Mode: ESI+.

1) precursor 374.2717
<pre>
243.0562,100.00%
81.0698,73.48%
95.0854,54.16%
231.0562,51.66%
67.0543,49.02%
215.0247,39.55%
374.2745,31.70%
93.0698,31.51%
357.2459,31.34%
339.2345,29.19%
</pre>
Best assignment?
Losses from the precursor: NH3 to 357.2459, H2O + NH3 to 339.2345. By mass alone: 95.0854 C7H11+, 93.0698 C7H9+, 81.0698 C6H9+, 67.0543 C5H7+. It comes off at 5.6 min.

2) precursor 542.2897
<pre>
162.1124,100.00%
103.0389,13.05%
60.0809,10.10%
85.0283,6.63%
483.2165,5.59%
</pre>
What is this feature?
Tentative formulas, best first: C26H44N3O7S+ (100% of fragment height); C34H40NO5+ (96% of fragment height). If right, neutral C26H43N3O7S, [M+H]+. If C26H44N3O7S+: peaks explained: 483.2165 C23H35N2O7S+, 162.1124 C7H16NO3+, 103.0389 C4H7O3+, 85.0283 C4H5O2+, 60.0809 C3H10N+. It comes off at 5.6 min.

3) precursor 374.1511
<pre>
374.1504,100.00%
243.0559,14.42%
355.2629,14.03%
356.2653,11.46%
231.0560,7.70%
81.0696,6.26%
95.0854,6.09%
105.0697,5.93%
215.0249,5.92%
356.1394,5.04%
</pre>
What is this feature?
Losses from the precursor: H2O to 356.1394. By mass alone: 105.0697 C8H9+, 95.0854 C7H11+, 81.0696 C6H9+. It comes off at 5.7 min.

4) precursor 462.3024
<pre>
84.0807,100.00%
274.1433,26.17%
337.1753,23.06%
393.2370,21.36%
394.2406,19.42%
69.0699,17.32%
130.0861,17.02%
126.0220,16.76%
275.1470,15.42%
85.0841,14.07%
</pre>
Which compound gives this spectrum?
Losses from the precursor: C5H8 to 394.2406. By mass alone: 130.0861 C6H12NO2+, 84.0807 C5H10N+, 69.0699 C5H9+. Commonly read as 84.0807 (lysine or pipecolate immonium), though other structures fit. It comes off at 5.7 min.

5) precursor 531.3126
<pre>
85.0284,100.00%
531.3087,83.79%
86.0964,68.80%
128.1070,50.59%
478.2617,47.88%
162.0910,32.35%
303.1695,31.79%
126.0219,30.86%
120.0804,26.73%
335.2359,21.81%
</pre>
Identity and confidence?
By mass alone: 128.1070 C7H14NO+, 120.0804 C8H10N+, 86.0964 C5H12N+, 85.0284 C4H5O2+. Commonly read as 120.0804 (phenylalanine immonium), 86.0964 (leucine or isoleucine immonium), though other structures fit. It comes off at 5.8 min.

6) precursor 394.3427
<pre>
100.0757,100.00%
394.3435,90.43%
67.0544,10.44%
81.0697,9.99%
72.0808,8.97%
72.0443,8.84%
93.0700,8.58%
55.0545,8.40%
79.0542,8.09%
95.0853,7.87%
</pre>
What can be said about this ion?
Tentative formulas, best first: C23H44N3O2+ (86% of fragment height). By mass alone: 100.0757 C5H10NO+, 95.0853 C7H11+, 93.0700 C7H9+, 81.0697 C6H9+, 79.0542 C6H7+, 72.0808 C4H10N+, 72.0443 C3H6NO+, 67.0544 C5H7+, 55.0545 C4H7+. It comes off at 5.8 min.

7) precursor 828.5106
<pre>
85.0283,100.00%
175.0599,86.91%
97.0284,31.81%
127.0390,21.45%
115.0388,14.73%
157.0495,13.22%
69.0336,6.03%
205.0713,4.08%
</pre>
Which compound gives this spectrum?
C43H74NO14+; most likely C43H70O14 as [M+NH4]+. No structure assigned. It comes off at 5.8 min.
Peak formulas, by exact mass: 69.0336 = C4H5O+; 85.0283 = C4H5O2+; 97.0284 = C5H5O2+; 115.0388 = C5H7O3+; 127.0390 = C6H7O3+; 157.0495 = C7H9O4+; 175.0599 = C7H11O5+; 205.0713 = C8H13O6+

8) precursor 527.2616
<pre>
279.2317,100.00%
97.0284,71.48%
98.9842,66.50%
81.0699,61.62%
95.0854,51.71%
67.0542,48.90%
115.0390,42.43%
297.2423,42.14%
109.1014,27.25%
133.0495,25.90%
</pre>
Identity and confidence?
Tentative formulas, best first: C23H44O11P+ (100% of fragment height); C28H40NaO8+ (100% of fragment height). If right, neutral C23H43O11P, [M+H]+. If C23H44O11P+: assigned ions: 297.2423 C18H33O3+, 279.2317 C18H31O2+, 133.0495 C5H9O4+, 115.0390 C5H7O3+, 109.1014 C8H13+, 98.9842 H4O4P+, 97.0284 C5H5O2+, 95.0854 C7H11+, 81.0699 C6H9+, 67.0542 C5H7+. It comes off at 5.9 min.

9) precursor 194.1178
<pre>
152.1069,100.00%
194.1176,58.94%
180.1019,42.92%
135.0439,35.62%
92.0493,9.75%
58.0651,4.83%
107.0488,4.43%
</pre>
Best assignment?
Ion formula probably C11H16NO2+. It comes off at 5.9 min.
Peak formulas, by exact mass: 58.0651 = C3H8N+; 92.0493 = C6H6N+; 107.0488 = C7H7O+ (C4H9NO lost); 135.0439 = C8H7O2+ (C3H9N lost); 152.1069 = C9H14NO+ (C2H2O lost); 180.1019 = C10H14NO2+ (CH2 lost); 194.1176 = C11H16NO2+ (precursor)

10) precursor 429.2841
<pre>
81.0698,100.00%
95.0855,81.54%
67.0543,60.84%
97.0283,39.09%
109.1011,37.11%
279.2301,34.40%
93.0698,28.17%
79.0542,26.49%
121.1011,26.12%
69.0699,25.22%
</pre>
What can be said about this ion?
By mass alone: 121.1011 C9H13+, 109.1011 C8H13+, 97.0283 C5H5O2+, 95.0855 C7H11+, 93.0698 C7H9+, 81.0698 C6H9+, 79.0542 C6H7+, 69.0699 C5H9+, 67.0543 C5H7+. It comes off at 5.9 min.

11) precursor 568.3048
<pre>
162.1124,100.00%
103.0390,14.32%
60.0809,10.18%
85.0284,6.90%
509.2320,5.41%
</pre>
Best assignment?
Tentative formulas, best first: C36H42NO5+ (78% of fragment height); C28H46N3O7S+ (81% of fragment height). By mass alone: 162.1124 C7H16NO3+, 103.0390 C4H7O3+, 85.0284 C4H5O2+, 60.0809 C3H10N+. It comes off at 5.9 min.

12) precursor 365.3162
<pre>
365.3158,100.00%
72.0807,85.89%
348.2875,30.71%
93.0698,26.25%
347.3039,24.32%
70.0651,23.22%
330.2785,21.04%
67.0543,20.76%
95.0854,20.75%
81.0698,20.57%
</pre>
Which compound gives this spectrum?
Tentatively the lipid FA 18:3;O amide of putrescine (C22H40N2O2, [M+H]+). It comes off at 5.9 min.
Peak formulas, by exact mass: 67.0543 = C5H7+; 70.0651 = C4H8N+; 72.0807 = C4H10N+; 81.0698 = C6H9+; 93.0698 = C7H9+; 95.0854 = C7H11+; 330.2785 = C22H36NO+ (H2O + NH3 lost); 365.3158 = C22H41N2O2+ (precursor)

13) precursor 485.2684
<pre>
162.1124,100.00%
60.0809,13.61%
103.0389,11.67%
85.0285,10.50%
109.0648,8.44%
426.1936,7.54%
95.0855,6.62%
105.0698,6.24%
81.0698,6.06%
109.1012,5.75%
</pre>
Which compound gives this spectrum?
Tentative formulas, best first: C24H41N2O6S+ (100% of fragment height). By mass alone: 162.1124 C7H16NO3+, 109.1012 C8H13+, 109.0648 C7H9O+, 105.0698 C8H9+, 103.0389 C4H7O3+, 95.0855 C7H11+, 85.0285 C4H5O2+, 81.0698 C6H9+, 60.0809 C3H10N+. It comes off at 5.9 min.

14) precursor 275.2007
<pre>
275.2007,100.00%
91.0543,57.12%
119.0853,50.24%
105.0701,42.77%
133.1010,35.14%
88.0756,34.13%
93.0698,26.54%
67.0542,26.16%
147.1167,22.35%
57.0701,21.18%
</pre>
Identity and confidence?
By mass alone: 147.1167 C11H15+, 133.1010 C10H13+, 119.0853 C9H11+, 105.0701 C8H9+, 93.0698 C7H9+, 91.0543 C7H7+, 67.0542 C5H7+, 57.0701 C4H9+. Commonly read as 91.0543 (benzyl or tropylium), though other structures fit. It comes off at 6.0 min.

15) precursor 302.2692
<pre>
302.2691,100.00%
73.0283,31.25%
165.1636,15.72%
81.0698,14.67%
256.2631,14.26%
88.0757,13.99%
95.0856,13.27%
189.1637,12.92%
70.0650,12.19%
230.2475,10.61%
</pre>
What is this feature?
Ion formula C17H36NO3+; adduct and structure open. This scan alone may not settle the call. It comes off at 6.0 min.
Peak formulas, by exact mass: 70.0650 = C4H8N+; 73.0283 = C3H5O2+; 81.0698 = C6H9+; 88.0757 = C4H10NO+; 95.0856 = C7H11+; 165.1636 = C12H21+; 189.1637 = C14H21+; 230.2475 = C14H32NO+ (C3H4O2 lost); 256.2631 = C16H34NO+ (CH2O2 lost); 302.2691 = C17H36NO3+ (precursor)

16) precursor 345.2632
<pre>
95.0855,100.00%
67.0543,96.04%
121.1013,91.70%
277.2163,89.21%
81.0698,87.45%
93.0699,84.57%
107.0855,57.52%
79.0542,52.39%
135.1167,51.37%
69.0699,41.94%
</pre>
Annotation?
Tentatively the lipid FA 18:1;O3 methyl ester (C19H36O5, [M+H]+). It comes off at 6.0 min.
Peak formulas, by exact mass: 67.0543 = C5H7+; 69.0699 = C5H9+; 79.0542 = C6H7+; 81.0698 = C6H9+; 93.0699 = C7H9+; 95.0855 = C7H11+; 107.0855 = C8H11+; 121.1013 = C9H13+; 135.1167 = C10H15+; 277.2163 = C18H29O2+ (CH8O3 lost)

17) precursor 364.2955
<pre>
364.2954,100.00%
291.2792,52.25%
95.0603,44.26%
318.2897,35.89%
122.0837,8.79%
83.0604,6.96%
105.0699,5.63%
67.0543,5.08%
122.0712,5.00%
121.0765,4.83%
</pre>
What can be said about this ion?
Ion formula probably C21H38N3O2+. It comes off at 6.0 min.
Peak formulas, by exact mass: 67.0543 = C5H7+; 83.0604 = C4H7N2+; 95.0603 = C5H7N2+; 105.0699 = C8H9+; 121.0765 = C7H9N2+; 122.0712 = C6H8N3+; 122.0837 = C7H10N2+•; 291.2792 = C19H35N2+ (C2H3NO2 lost); 318.2897 = C20H36N3+ (CH2O2 lost); 364.2954 = C21H38N3O2+ (precursor)
Structure candidates for C21H37N3O2 [M+H]+, most likely first: CCCCCCCCCCCCCCC1NC(C(=O)O)Cc2[nH]cnc21 (in silico) (0.12); none of these (0.88)

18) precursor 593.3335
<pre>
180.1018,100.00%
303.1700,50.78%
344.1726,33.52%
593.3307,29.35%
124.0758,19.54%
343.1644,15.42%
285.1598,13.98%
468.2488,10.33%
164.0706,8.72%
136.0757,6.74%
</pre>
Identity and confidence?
[M+H]+ of C33H44N4O6, probably Urobilinogen, CCC1=C(C)C(Cc2[nH]c(Cc3[nH]c(CC4NC(=O)C(C)=C4CC)c(C)c3CCC(=O)O)c(CCC(=O)O)c2C)NC1=O. Likely class: Tetrapyrroles and derivatives. It comes off at 6.0 min.
Peak formulas, by exact mass: 124.0758 = C7H10NO+; 136.0757 = C8H10NO+; 164.0706 = C9H10NO2+; 180.1018 = C10H14NO2+; 285.1598 = C17H21N2O2+; 303.1700 = C17H23N2O3+; 343.1644 = C19H23N2O4+; 344.1726 = C19H24N2O4+•; 468.2488 = C26H34N3O5+; 593.3307 = C33H45N4O6+ (precursor)
Structure candidates for C33H44N4O6 [M+H]+, most likely first: Urobilinogen, CCC1=C(C)C(Cc2[nH]c(Cc3[nH]c(CC4NC(=O)C(C)=C4CC)c(C)c3CCC(=O)O)c(CCC(=O)O)c2C)NC1=O (0.70); CCC1=C(C)C(Cc2[nH]c(Cc3[nH]c(CC4NC(=O)C(CC)=C4C)c(C)c3CCC(=O)O)c(CCC(=O)O)c2C)NC1=O (0.06); none of these (0.24)

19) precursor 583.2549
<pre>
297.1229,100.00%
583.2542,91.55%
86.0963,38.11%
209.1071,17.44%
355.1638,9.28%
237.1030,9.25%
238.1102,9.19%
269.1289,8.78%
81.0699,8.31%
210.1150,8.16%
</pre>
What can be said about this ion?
Ion formula probably C33H35N4O6+. It comes off at 6.0 min.
Peak formulas, by exact mass: 81.0699 = C6H9+; 86.0963 = C5H12N+; 209.1071 = C14H13N2+; 237.1030 = C15H13N2O+; 269.1289 = C16H17N2O2+; 297.1229 = C17H17N2O3+; 355.1638 = C20H23N2O4+; 583.2542 = C33H35N4O6+ (precursor)

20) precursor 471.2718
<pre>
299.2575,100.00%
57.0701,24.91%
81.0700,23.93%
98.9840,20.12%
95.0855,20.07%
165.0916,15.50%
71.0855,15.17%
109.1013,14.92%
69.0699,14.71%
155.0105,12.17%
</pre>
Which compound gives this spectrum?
Probably LPG 15:0, C21H43O9P, as [M+H]+. It comes off at 6.2 min.
Peak formulas, by exact mass: 57.0701 = C4H9+; 69.0699 = C5H9+; 71.0855 = C5H11+; 81.0700 = C6H9+; 95.0855 = C7H11+; 98.9840 = H4O4P+; 109.1013 = C8H13+; 155.0105 = C3H8O5P+; 165.0916 = C10H13O2+; 299.2575 = C18H35O3+

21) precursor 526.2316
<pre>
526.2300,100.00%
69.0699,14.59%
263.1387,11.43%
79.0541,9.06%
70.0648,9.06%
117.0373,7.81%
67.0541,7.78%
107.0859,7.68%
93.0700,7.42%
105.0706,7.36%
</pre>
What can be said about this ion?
C26H37KN3O6+; most likely C26H37N3O6 as [M+K]+. No structure assigned. Likely class: Carboxylic acids and derivatives. Another ion of the same compound would help confirm this. It comes off at 6.2 min.
Peak formulas, by exact mass: 67.0541 = C5H7+; 69.0699 = C5H9+; 70.0648 = C4H8N+; 79.0541 = C6H7+; 93.0700 = C7H9+; 105.0706 = C8H9+; 107.0859 = C8H11+; 263.1387 = C14H19N2O3+; 526.2300 = C26H37KN3O6+ (precursor)

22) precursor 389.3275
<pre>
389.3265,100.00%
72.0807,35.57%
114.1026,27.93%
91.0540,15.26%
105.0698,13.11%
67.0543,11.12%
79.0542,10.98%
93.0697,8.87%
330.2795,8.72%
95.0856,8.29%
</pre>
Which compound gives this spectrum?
Ion formula probably C23H41N4O+. It comes off at 6.2 min.
Peak formulas, by exact mass: 67.0543 = C5H7+; 72.0807 = C4H10N+; 79.0542 = C6H7+; 91.0540 = C7H7+; 93.0697 = C7H9+; 95.0856 = C7H11+; 105.0698 = C8H9+; 114.1026 = C5H12N3+; 330.2795 = C22H36NO+ (CH5N3 lost); 389.3265 = C23H41N4O+ (precursor)

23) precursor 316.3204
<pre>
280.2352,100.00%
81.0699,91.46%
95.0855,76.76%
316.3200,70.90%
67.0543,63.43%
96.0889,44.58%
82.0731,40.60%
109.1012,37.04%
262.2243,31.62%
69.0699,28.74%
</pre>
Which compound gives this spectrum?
Ion formula probably C19H42NO2+. This scan alone may not settle the call. It comes off at 6.3 min.
Peak formulas, by exact mass: 67.0543 = C5H7+; 69.0699 = C5H9+; 81.0699 = C6H9+; 95.0855 = C7H11+; 109.1012 = C8H13+; 316.3200 = C19H42NO2+ (precursor)

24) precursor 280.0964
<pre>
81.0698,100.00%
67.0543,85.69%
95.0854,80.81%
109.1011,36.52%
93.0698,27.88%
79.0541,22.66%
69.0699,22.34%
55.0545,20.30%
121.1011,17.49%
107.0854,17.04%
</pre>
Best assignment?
Tentative formulas, best first: C17H14NO3+ (75% of fragment height). If right, neutral C17H13NO3, [M+H]+. If C17H14NO3+: main product ions: 93.0698 C7H9+, 79.0541 C6H7+, 67.0543 C5H7+, 55.0545 C4H7+. It comes off at 6.3 min.

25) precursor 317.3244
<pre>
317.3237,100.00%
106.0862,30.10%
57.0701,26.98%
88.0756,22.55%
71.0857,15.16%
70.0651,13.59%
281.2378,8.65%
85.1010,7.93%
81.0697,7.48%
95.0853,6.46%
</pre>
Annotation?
Ion formula probably C19H42NO2+. The selected precursor is its M+1 isotope peak. It comes off at 6.3 min.

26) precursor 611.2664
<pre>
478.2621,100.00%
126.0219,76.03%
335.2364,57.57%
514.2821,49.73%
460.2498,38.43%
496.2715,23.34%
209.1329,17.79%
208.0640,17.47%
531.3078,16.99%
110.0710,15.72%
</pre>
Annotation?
C26H47N2O10S2+; most likely C26H43NO10S2 as [M+NH4]+. No structure assigned. It comes off at 6.4 min.
Peak formulas, by exact mass: 126.0219 = C2H8NO3S+; 208.0640 = C7H14NO4S+; 209.1329 = C16H17+; 460.2498 = C23H40O7S+•; 514.2821 = C26H44NO7S+ (H3NO3S lost); 531.3078 = C26H47N2O7S+ (SO3 lost)
Structure candidates for C26H43NO10S2 [M+NH4]+, most likely first: CC(CCC(=O)NCCS(=O)(=O)O)C1CCC2C3C(=O)CC4CC(OS(=O)(=O)O)CCC4(C)C3CC(O)C12C (in silico) (0.06); CC(CCC(=O)NCCS(=O)(=O)O)C1CCC2C3C(OS(=O)(=O)O)CC4CC(=O)CCC4(C)C3CC(O)C12C (in silico) (0.04); none of these (0.90)

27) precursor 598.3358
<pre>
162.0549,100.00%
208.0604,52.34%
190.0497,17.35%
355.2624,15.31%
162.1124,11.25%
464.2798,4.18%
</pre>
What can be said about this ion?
Tentative formulas, best first: C32H49NNaO8+ (94% of fragment height); C34H48NO8+ (94% of fragment height). By mass alone: 162.1124 C7H16NO3+. It comes off at 6.5 min.

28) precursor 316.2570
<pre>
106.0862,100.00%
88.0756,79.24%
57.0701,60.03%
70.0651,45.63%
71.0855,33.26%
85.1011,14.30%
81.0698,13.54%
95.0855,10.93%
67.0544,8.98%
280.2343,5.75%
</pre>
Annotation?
By mass alone: 106.0862 C4H12NO2+, 95.0855 C7H11+, 88.0756 C4H10NO+, 85.1011 C6H13+, 81.0698 C6H9+, 71.0855 C5H11+, 70.0651 C4H8N+, 67.0544 C5H7+, 57.0701 C4H9+. Commonly read as 70.0651 (proline immonium), though other structures fit. It comes off at 6.5 min.

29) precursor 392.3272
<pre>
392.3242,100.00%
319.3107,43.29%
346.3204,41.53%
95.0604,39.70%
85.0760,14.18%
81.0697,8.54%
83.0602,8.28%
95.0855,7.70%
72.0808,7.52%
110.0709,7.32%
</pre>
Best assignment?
Tentative formulas, best first: C23H42N3O2+ (97% of fragment height). If right, neutral C23H41N3O2, [M+H]+. If C23H42N3O2+: assigned ions: 346.3204 C22H40N3+, 319.3107 C21H39N2+, 110.0709 C5H8N3+, 95.0855 C7H11+, 95.0604 C5H7N2+, 85.0760 C4H9N2+, 83.0602 C4H7N2+, 81.0697 C6H9+, 72.0808 C4H10N+. Losses from the precursor: CH2O2 to 346.3204. It comes off at 6.6 min.

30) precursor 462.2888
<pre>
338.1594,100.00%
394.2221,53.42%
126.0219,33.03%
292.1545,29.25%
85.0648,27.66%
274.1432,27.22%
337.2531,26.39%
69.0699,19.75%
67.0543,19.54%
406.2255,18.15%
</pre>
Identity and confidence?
Ion formula probably C27H41KN3O+. Another ion of the same compound would help confirm this. It comes off at 6.6 min.
Peak formulas, by exact mass: 67.0543 = C5H7+; 69.0699 = C5H9+; 85.0648 = C5H9O+; 274.1432 = C14H23KN2O+•; 337.2531 = C24H33O+; 406.2255 = C23H33KN3O+ (C4H8 lost)

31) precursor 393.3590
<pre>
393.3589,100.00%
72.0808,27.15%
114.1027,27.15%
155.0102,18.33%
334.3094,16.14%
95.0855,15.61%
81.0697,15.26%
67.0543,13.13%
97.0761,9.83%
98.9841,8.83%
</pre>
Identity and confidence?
C23H45N4O+; most likely C23H44N4O as [M+H]+. No structure assigned. It comes off at 6.7 min.
Peak formulas, by exact mass: 67.0543 = C5H7+; 72.0808 = C4H10N+; 81.0697 = C6H9+; 95.0855 = C7H11+; 97.0761 = C5H9N2+; 114.1027 = C5H12N3+; 334.3094 = C22H40NO+ (CH5N3 lost); 393.3589 = C23H45N4O+ (precursor)

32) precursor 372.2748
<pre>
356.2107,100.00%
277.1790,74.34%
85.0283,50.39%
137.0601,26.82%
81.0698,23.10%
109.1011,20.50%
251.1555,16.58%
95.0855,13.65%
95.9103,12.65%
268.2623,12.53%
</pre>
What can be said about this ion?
Ion formula C20H38NO5+; adduct and structure open. Likely class: Fatty Acyls. This scan alone may not settle the call. It comes off at 6.7 min.
Peak formulas, by exact mass: 81.0698 = C6H9+; 85.0283 = C4H5O2+; 95.0855 = C7H11+; 109.1011 = C8H13+; 137.0601 = C8H9O2+; 268.2623 = C17H34NO+; 277.1790 = C17H25O3+ (C3H13NO2 lost)

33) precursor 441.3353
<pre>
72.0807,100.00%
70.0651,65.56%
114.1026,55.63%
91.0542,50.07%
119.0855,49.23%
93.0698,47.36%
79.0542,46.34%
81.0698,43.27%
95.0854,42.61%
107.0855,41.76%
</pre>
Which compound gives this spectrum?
By mass alone: 119.0855 C9H11+, 114.1026 C5H12N3+, 107.0855 C8H11+, 95.0854 C7H11+, 93.0698 C7H9+, 91.0542 C7H7+, 81.0698 C6H9+, 79.0542 C6H7+, 72.0807 C4H10N+, 70.0651 C4H8N+. Commonly read as 91.0542 (benzyl or tropylium), 70.0651 (proline immonium), though other structures fit. It comes off at 6.7 min.

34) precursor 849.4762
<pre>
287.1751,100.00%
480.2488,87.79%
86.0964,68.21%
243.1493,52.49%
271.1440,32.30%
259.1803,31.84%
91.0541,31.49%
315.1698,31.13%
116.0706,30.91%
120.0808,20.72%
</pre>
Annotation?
Ion formula probably C45H65N6O10+. It comes off at 6.8 min.
Peak formulas, by exact mass: 86.0964 = C5H12N+; 91.0541 = C7H7+; 116.0706 = C5H10NO2+; 120.0808 = C8H10N+; 243.1493 = C15H19N2O+; 259.1803 = C16H23N2O+; 271.1440 = C16H19N2O2+; 287.1751 = C17H23N2O2+; 315.1698 = C18H23N2O3+; 480.2488 = C27H34N3O5+

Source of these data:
Organism: Mus musculus
MS platform: Q Exactive
Sample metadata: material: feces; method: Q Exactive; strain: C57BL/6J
Dataset: Hyperglycemic Gut Antibiotic Resilience
